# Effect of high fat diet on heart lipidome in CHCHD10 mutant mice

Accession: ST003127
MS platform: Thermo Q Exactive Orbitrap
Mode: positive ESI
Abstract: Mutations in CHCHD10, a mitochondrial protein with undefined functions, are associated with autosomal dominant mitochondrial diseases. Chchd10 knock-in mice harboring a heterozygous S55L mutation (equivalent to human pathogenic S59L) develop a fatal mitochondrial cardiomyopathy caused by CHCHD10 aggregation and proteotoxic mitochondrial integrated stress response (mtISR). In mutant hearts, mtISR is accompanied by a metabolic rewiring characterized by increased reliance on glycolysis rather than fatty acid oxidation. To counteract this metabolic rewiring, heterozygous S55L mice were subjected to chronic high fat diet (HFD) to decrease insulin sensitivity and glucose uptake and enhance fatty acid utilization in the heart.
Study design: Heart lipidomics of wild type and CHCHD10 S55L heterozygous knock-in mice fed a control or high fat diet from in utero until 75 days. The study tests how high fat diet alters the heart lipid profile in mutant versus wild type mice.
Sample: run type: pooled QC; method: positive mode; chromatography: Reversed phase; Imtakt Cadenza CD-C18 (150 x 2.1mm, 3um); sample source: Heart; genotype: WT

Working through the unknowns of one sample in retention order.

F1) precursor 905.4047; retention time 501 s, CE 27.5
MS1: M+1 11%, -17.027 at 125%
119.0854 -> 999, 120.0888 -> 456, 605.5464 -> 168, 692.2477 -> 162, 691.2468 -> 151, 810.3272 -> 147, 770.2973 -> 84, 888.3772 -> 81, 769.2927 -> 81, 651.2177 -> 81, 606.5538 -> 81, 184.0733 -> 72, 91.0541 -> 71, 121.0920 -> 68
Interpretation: Small ions: 119.0854 C9H11+, 91.0541 C7H7+.

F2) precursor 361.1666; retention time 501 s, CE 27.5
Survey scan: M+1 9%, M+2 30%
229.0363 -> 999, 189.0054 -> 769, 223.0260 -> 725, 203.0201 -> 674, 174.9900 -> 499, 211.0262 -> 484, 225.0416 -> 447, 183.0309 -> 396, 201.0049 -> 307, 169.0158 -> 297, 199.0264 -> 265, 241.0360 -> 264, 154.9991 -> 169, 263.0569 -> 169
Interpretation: Likely metal adduct ion.

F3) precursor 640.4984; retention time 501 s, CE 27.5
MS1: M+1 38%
297.2782 -> 999 = C19H37O2+, 89.0595 -> 102 = C4H9O2+, 133.0858 -> 67 = C6H13O3+
Interpretation: Ion C33H70NO10+, likely [M+NH4]+ of C33H66O10; structure open. Class: Fatty Acyls.
Candidates for C33H66O10 [M+NH4]+, with the chance of each: CCCCCCCCCCCCCCCCC(=O)OCCOCCOCCOCCOCCOCCOCCOCCO (in silico), p=20% | not listed, p=80%

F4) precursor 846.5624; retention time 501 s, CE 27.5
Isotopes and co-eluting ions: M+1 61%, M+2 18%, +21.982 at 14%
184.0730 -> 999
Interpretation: Likely the lipid PC 40:8;O (C48H80NO9P, [M+H]+).

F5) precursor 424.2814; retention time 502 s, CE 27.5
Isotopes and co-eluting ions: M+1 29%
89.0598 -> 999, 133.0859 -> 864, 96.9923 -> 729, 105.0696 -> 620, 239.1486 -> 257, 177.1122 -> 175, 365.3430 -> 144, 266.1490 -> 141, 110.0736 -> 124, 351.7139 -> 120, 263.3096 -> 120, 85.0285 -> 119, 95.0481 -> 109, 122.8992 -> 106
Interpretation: Candidate ion formulas, none certain: C20H43NO6P+ (score 0.69, explains 59%). Top candidate: [M+H]+ of C20H42NO6P. Assuming C20H43NO6P+: fragments: 133.0859 C6H13O3+, 105.0696 C8H9+, 96.9923 C4HO3+, 89.0598 C4H9O2+, 85.0285 C4H5O2+.

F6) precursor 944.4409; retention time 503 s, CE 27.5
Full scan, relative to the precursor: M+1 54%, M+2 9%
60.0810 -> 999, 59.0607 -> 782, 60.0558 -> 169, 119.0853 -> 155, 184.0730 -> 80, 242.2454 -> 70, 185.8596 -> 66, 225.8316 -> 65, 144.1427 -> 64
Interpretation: Small ions: 119.0853 C9H11+, 60.0810 C3H10N+, 59.0607 C2H7N2+.

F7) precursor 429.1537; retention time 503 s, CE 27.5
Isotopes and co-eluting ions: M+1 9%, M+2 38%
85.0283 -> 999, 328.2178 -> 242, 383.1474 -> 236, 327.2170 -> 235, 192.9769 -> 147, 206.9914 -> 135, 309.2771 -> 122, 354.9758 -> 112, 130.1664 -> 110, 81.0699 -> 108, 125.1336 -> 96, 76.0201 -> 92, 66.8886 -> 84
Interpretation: Neutral losses: CH2O2 to 383.1474. Small ions: 85.0283 C4H5O2+, 81.0699 C6H9+. Candidate ion formulas, none certain: C23H25O8+ (score 0.46, explains 40%).

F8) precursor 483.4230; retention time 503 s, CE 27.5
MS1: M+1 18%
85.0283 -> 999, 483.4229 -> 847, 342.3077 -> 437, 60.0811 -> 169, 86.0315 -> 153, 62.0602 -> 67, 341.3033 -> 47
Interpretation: Ion formula C29H56NO4+; adduct and structure open. Class: Fatty Acyls. What was isolated is the M+1 isotope of that ion.

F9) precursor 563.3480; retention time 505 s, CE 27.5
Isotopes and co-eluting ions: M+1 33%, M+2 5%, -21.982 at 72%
563.3475 -> 999 = C29H52N2NaO5S+ (precursor), 309.2780 -> 115 = C20H37O2+, 433.2847 -> 39 = C23H42N2NaO2S+, 545.3383 -> 32 = C29H50N2NaO4S+ loss of H2O, 197.0804 -> 14 = C10H13O4+, 489.2737 -> 11 = C25H42N2NaO4S+ loss of C4H10O, 104.1069 -> 7 = C5H14NO+, 89.0595 -> 7
Interpretation: Ion C29H52N2NaO5S+, likely [M+Na]+ of C29H52N2O5S; structure open. This ion alone may not settle the call.

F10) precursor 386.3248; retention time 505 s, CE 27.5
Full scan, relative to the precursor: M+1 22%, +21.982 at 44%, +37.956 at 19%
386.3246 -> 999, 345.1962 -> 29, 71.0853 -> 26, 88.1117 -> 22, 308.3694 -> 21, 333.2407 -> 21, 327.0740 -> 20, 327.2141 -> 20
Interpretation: Ion formula C22H44NO4+; adduct and structure open. A better scan would help confirm this.

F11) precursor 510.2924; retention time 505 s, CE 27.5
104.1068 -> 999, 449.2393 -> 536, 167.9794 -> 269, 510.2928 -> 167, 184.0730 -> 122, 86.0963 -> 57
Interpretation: Small ions: 104.1068 C5H14NO+, 86.0963 C5H12N+. Candidate ion formulas, none certain: C27H41N3NaO5+ (score 0.35, explains 93%). The spectrum may be mixed.

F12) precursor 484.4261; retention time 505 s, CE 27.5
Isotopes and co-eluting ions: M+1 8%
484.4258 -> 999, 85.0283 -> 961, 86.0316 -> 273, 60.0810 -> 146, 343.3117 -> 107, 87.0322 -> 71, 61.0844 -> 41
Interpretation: Ion formula probably C29H56NO4+. What was isolated is the M+2 isotope of that ion.

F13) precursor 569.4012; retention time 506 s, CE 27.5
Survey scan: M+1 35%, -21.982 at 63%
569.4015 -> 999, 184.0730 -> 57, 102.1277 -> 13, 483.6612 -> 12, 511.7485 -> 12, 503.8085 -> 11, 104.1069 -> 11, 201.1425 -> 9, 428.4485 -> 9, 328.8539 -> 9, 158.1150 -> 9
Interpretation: Small ions: 104.1069 C5H14NO+, 102.1277 C6H16N+.

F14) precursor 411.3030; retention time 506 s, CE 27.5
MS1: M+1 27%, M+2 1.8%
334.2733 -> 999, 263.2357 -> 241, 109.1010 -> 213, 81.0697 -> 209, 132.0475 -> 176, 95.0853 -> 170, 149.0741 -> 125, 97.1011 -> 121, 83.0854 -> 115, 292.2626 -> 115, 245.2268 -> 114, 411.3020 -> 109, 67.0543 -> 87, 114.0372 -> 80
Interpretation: Small ions: 109.1010 C8H13+, 97.1011 C7H13+, 95.0853 C7H11+, 83.0854 C6H11+, 81.0697 C6H9+, 67.0543 C5H7+. Candidate ion formulas, none certain: C23H43N2O2S+ (score 0.16, explains 97%).

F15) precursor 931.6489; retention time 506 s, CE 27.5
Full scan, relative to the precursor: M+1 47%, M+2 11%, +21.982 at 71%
294.3150 -> 999 = C20H40N+, 312.3250 -> 699 = C20H42NO+, 466.3284 -> 488 = C23H49NO6P+, 448.3172 -> 430 = C23H47NO5P+, 119.0853 -> 260 = C9H11+, 294.3468 -> 77, 155.0100 -> 67 = C3H8O5P+, 392.2919 -> 65 = C20H43NO4P+, 295.3196 -> 53, 803.3167 -> 50, 184.0730 -> 49, 815.4855 -> 44, 460.5325 -> 42, 886.3826 -> 42
Interpretation: Ion formula probably C46H97N2O12P2+.

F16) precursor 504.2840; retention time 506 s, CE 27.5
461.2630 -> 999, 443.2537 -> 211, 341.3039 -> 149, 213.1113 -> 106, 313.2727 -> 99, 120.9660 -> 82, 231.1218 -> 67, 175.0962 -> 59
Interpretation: Ion formula probably C23H48KNO6P+. This ion alone may not settle the call. The spectrum may be mixed.

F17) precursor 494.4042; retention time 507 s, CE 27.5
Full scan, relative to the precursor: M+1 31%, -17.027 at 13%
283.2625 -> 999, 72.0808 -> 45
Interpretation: Ion formula C26H56NO7+; adduct and structure open. Some main peaks are unassigned, so the spectrum may be mixed.

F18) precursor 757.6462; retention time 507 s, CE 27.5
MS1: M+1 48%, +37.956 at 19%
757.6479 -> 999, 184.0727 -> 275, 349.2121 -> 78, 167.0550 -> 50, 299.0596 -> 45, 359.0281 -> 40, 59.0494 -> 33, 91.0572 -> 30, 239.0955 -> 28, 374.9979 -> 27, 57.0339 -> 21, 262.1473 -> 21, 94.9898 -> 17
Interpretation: Small ions: 59.0494 C3H7O+, 57.0339 C3H5O+.

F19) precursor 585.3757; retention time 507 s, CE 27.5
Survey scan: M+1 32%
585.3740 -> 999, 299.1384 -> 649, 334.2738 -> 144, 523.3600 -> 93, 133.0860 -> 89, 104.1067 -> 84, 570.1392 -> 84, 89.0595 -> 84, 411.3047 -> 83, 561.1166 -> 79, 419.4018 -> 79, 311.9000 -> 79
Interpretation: Ion formula C30H58KO8+; adduct and structure open. This ion alone may not settle the call.

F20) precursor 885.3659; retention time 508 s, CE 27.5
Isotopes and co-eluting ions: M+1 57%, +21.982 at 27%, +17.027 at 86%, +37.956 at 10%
119.0854 -> 999 = C9H11+, 689.2407 -> 193 = C38H43O8P2+, 649.2101 -> 157 = C35H39O8P2+, 91.0542 -> 121 = C7H7+, 571.1642 -> 97, 377.0537 -> 80 = C14H19O8P2+, 767.2878 -> 73 = C44H49O8P2+, 807.3173 -> 64 = C47H53O8P2+ loss of C6H6, 83.0491 -> 56 = C5H7O+, 611.1946 -> 51 = C32H37O8P2+, 729.2727 -> 46 = C41H47O8P2+
Interpretation: [M+H]+ of C53H58O8P2; best candidate, uncertain: CC(C)(c1ccccc1)c1ccc(OP2(=O)OCC3(CO2)COP(=O)(Oc2ccc(C(C)(C)c4ccccc4)cc2C(C)(C)c2ccccc2)OC3)c(C(C)(C)c2ccccc2)c1.
Candidates for C53H58O8P2 [M+H]+, with the chance of each: CC(C)(c1ccccc1)c1ccc(OP2(=O)OCC3(CO2)COP(=O)(Oc2ccc(C(C)(C)c4ccccc4)cc2C(C)(C)c2ccccc2)OC3)c(C(C)(C)c2ccccc2)c1, p=56% | not listed, p=44%

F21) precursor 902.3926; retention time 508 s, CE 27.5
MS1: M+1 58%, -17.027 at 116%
119.0854 -> 999 = C9H11+, 689.2411 -> 230 = C38H43O8P2+, 649.2111 -> 221, 767.2883 -> 170 = C44H49O8P2+, 807.3192 -> 143 = C47H53O8P2+ loss of C6H9N, 91.0542 -> 100 = C7H7+, 885.3607 -> 100, 571.1627 -> 97 = C29H33O8P2+, 377.0534 -> 64 = C14H19O8P2+, 729.2753 -> 60 = C41H47O8P2+, 83.0491 -> 49 = C5H7O+, 603.5343 -> 42
Interpretation: Ion formula probably C53H62NO8P2+. This ion alone may not settle the call.

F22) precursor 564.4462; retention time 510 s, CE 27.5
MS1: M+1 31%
309.2782 -> 999 = C20H37O2+, 89.0596 -> 62
Interpretation: [M+NH4]+ of C30H58O8; probably CCCCCCCCC=CCCCCCCCC(=O)OCCOCCOCCOCCOCCOCCO or a near isomer. Class: Fatty Acyls.
Candidates for C30H58O8 [M+NH4]+, with the chance of each: CCCCCCCCC=CCCCCCCCC(=O)OCCOCCOCCOCCOCCOCCO, p=72% | not listed, p=28%

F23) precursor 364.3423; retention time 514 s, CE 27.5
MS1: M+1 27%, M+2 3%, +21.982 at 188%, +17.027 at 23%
89.0596 -> 999, 151.0963 -> 689 = C6H15O4+, 133.0856 -> 228, 71.0855 -> 172 = C5H11+, 57.0702 -> 159 = C4H9+, 152.0565 -> 103, 85.1010 -> 100 = C6H13+, 254.2856 -> 61, 135.1166 -> 57 = C10H15+, 272.2948 -> 52 = C17H38NO+ loss of C3H8O3, 346.3319 -> 50 = C20H44NO3+ loss of H2O, 97.1011 -> 48 = C7H13+, 107.0853 -> 47 = C8H11+, 109.1009 -> 45 = C8H13+
Interpretation: Tentatively 2-[2-(2-tetradecoxyethoxy)ethoxy]ethanol, CCCCCCCCCCCCCCOCCOCCOCCO or a related isomer (C20H42O4, [M+NH4]+). Class: Organooxygen compounds.
Candidates for C20H42O4 [M+NH4]+, with the chance of each: 2-[2-(2-tetradecoxyethoxy)ethoxy]ethanol, CCCCCCCCCCCCCCOCCOCCOCCO, p=58% | not listed, p=42%

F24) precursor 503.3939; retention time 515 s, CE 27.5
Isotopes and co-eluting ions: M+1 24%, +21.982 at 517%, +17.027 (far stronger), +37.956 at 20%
309.2781 -> 999 = C20H37O2+, 461.2639 -> 114
Interpretation: Ion formula probably C28H55O7+. This ion alone may not settle the call.

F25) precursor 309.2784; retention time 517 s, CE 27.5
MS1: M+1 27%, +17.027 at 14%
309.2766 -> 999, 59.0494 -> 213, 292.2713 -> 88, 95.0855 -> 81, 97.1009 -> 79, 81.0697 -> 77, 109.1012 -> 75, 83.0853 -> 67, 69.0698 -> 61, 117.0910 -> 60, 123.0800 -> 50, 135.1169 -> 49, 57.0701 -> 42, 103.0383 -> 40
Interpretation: Small ions: 135.1169 C10H15+, 117.0910 C6H13O2+, 109.1012 C8H13+, 103.0383 C4H7O3+, 97.1009 C7H13+, 95.0855 C7H11+, 83.0853 C6H11+, 81.0697 C6H9+, 69.0698 C5H9+, 59.0494 C3H7O+, 57.0701 C4H9+.

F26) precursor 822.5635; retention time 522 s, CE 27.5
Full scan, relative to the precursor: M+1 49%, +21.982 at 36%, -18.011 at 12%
184.0731 -> 999, 309.2791 -> 56 = C20H37O2+
Interpretation: Likely the lipid PC 38:6;O (C46H80NO9P, [M+H]+).

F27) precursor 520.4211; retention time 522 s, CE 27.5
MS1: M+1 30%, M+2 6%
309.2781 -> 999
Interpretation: Ion C28H58NO7+, likely [M+NH4]+ of C28H54O7; structure open. Some main peaks are unassigned, so the spectrum may be mixed.

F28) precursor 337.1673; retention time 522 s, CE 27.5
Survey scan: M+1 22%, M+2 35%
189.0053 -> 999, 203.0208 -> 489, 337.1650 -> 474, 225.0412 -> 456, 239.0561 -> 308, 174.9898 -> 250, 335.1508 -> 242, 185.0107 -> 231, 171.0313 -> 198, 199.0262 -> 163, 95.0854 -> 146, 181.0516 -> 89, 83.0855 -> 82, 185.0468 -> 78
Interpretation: Likely metal adduct ion.

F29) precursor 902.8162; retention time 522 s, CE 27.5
119.0854 -> 999 = C9H11+, 603.5323 -> 768 = C39H71O4+, 184.0725 -> 211, 689.2406 -> 182, 95.0853 -> 100 = C7H11+, 81.0697 -> 97 = C6H9+, 265.2527 -> 91 = C18H33O+, 109.1013 -> 82 = C8H13+, 97.1012 -> 76 = C7H13+, 67.0543 -> 75 = C5H7+, 767.2880 -> 73, 649.2103 -> 71, 83.0853 -> 70 = C6H11+, 807.3249 -> 65
Interpretation: Ion C57H108NO6+, likely [M+NH4]+ of C57H104O6; structure open. Class: Glycerolipids. The spectrum may be mixed.
